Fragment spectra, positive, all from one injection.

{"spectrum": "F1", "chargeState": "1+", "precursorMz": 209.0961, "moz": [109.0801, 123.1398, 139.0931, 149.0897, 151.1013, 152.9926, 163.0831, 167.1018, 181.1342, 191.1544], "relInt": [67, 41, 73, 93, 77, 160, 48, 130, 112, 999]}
The ion is C15H13O+. This scan alone may not settle the call. Some main peaks are unassigned, so the spectrum may be mixed. Eluted at 8.5 min.

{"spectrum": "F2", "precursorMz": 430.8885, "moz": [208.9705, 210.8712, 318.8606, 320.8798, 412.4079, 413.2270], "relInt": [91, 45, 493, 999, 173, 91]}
Reads as inorganic or metal-containing ion. This scan alone may not settle the call. Eluted at 8.6 min.

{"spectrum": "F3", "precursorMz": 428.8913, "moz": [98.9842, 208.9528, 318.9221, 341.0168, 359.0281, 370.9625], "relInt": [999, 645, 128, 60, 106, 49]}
The ion is C9H16Cl6O4P+. Eluted at 8.7 min.

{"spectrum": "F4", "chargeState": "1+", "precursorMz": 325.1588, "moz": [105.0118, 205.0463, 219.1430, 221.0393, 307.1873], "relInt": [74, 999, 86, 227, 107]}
The ion is C24H21O+. This scan alone may not settle the call. Some main peaks are unassigned, so the spectrum may be mixed. Eluted at 8.9 min.

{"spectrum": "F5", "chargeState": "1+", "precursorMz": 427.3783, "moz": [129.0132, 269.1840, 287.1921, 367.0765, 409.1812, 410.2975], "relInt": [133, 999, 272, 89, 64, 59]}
The ion is C26H51O4+. This scan alone may not settle the call. Some main peaks are unassigned, so the spectrum may be mixed. Eluted at 9.0 min.

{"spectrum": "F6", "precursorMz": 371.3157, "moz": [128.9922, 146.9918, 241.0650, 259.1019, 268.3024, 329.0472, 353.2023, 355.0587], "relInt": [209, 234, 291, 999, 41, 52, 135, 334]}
The ion is C22H43O4+. This scan alone may not settle the call. Some main peaks are unassigned, so the spectrum may be mixed. Eluted at 9.0 min.

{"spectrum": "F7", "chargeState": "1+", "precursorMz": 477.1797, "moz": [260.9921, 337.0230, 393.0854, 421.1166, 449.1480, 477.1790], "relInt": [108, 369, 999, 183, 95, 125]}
Mass differences fit C4H8 to 421.1166. Candidate ion formulas, none certain: C21H33O10S+, score 0.75. Top candidate: [M+H]+ of C21H32O10S. Assuming C21H33O10S+: main product ions: 449.1480 C19H29O10S+, 421.1166 C17H25O10S+, 393.0854 C15H21O10S+, 337.0230 C11H13O10S+, 260.9921 C5H9O10S+. Eluted at 9.0 min.

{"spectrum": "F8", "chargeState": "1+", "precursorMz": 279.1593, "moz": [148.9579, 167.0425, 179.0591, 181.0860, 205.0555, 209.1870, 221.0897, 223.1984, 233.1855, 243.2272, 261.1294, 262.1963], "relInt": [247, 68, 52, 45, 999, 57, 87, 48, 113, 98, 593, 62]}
The ion is C16H23O4+. This scan alone may not settle the call. Some main peaks are unassigned, so the spectrum may be mixed. Eluted at 9.2 min.

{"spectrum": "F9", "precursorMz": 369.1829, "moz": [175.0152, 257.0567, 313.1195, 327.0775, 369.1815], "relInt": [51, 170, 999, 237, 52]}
Best ion formula, uncertain: C21H25N2O4+. Eluted at 9.2 min.
Assigned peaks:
  257.0567 C13H9N2O4+ (loss of C8H16)
  313.1195 C17H17N2O4+ (loss of C4H8)
  369.1815 C21H25N2O4+ precursor

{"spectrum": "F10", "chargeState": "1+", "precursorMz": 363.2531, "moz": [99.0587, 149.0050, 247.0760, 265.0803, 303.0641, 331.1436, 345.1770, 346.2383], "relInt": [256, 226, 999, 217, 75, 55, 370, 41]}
The ion is C22H35O4+. This scan alone may not settle the call. Some main peaks are unassigned, so the spectrum may be mixed. Eluted at 9.2 min.

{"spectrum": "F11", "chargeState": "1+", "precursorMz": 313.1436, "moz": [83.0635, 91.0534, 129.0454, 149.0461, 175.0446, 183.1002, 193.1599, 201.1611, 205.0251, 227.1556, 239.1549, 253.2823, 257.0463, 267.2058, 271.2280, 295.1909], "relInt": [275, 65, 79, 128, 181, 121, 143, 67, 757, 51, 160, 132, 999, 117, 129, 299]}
Best ion formula, uncertain: C19H21O4+. This scan alone may not settle the call. Some main peaks are unassigned, so the spectrum may be mixed. Eluted at 9.3 min.

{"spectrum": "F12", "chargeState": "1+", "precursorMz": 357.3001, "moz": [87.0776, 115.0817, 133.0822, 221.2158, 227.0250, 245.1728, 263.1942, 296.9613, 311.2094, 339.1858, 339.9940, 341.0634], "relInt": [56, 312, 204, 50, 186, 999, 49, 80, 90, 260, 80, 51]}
Best ion formula, uncertain: C21H41O4+. This scan alone may not settle the call. Eluted at 9.3 min.

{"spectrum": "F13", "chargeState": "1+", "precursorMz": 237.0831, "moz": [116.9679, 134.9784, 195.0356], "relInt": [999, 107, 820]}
Probably not a sample metabolite as such: calcium adduct ion, CaC8H21O3S+. Eluted at 9.3 min.

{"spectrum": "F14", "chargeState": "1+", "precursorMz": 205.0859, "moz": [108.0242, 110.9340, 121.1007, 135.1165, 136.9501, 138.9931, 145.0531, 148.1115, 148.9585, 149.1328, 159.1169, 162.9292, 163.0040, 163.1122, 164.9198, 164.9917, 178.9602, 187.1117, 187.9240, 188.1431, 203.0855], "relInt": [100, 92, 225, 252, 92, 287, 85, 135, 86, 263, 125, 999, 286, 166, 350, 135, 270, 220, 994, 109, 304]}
No annotation. Eluted at 9.5 min.

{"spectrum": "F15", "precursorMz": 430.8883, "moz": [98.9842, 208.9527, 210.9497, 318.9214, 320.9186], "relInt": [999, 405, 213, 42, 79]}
Reads as inorganic or metal-containing ion. Eluted at 9.8 min.

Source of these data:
Sample origin: Homo sapiens
Acquired on: LTQ Orbitrap Velos
This injection: treatment: mock infection; time: 7 h; extract: MPLEx chloroform/methanol, organic phase (lipids); strain: Calu-3; method: lipidomics LC-MS/MS, positive mode, C18 column, LTQ Orbitrap Velos; material: cultured lung cells, lipid extract
Study: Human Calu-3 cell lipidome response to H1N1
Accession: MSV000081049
